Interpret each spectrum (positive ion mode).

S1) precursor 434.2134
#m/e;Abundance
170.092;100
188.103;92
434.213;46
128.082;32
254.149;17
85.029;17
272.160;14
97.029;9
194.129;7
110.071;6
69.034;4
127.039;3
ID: Low-mass fragments fit 170.092 C7H12N3O2+, 128.082 C5H10N3O+, 110.071 C5H8N3+, 97.029 C5H5O2+, 85.029 C4H5O2+. Observed at 1.0 min.

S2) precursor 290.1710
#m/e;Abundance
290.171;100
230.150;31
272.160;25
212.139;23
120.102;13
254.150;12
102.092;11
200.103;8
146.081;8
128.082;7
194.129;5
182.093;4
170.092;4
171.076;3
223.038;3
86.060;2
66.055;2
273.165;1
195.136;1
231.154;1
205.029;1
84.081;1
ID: Low-mass fragments fit 170.092 C7H12N3O2+, 128.082 C5H10N3O+, 120.102 C5H14NO2+, 102.092 C5H12NO+, 86.060 C4H8NO+. Observed at 1.1 min.

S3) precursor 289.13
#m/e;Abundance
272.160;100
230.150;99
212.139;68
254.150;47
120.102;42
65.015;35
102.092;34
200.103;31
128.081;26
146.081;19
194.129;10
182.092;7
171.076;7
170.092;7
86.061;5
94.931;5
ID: Low-mass fragments fit 120.102 C5H14NO2+, 102.092 C5H12NO+, 86.061 C4H8NO+. Observed at 1.1 min.

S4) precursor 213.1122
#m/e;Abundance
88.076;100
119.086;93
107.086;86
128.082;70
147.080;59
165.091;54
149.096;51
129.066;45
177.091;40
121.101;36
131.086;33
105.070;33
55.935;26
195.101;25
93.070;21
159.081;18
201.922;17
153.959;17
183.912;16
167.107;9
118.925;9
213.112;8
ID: Low-mass fragments fit 149.096 C10H13O+, 119.086 C9H11+, 107.086 C8H11+, 105.070 C8H9+, 93.070 C7H9+, 88.076 C4H10NO+. Observed at 1.1 min.

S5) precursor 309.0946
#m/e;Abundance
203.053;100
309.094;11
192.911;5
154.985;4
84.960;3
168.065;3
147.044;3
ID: No annotation. Observed at 1.3 min.

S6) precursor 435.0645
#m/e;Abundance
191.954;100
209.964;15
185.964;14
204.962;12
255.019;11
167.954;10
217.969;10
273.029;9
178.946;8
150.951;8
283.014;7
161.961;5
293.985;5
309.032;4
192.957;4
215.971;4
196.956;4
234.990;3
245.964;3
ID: Likely inorganic or metal-containing ion. Estimated probability 0.80. Observed at 1.4 min.

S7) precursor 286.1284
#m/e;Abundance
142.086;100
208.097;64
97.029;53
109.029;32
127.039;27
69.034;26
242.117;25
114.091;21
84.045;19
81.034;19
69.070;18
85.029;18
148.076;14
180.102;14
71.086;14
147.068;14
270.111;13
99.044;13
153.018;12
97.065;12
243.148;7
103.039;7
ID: Low-mass fragments fit 142.086 C7H12NO2+, 127.039 C6H7O3+, 114.091 C6H12NO+, 109.029 C6H5O2+, 103.039 C4H7O3+, 99.044 C5H7O2+, 97.065 C6H9O+, 97.029 C5H5O2+, 85.029 C4H5O2+, 84.045 C4H6NO+, 81.034 C5H5O+, 71.086 C5H11+, 69.070 C5H9+, 69.034 C4H5O+. Commonly read as 84.045 (glutamate or glutamine fragment), though other structures fit. Observed at 1.4 min.

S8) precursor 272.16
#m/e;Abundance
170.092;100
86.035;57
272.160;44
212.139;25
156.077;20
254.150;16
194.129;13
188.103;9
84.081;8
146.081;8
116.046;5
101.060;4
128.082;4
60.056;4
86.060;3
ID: Low-mass fragments fit 170.092 C7H12N3O2+, 156.077 C6H10N3O2+, 146.081 C6H12NO3+, 84.081 C5H10N+. Observed at 1.5 min.

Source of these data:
Organism or sample type: Euphorbiaceae
MS platform: Q-Exactive Plus
Preparation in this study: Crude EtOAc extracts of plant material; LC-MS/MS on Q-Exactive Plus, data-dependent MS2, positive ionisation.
Sample: method: Q-Exactive Plus, ddMS2, positive mode; extract: ethyl acetate; material: plant crude extract; setting: New Caledonia
Project: New Caledonian Euphorbiaceae part2
Repository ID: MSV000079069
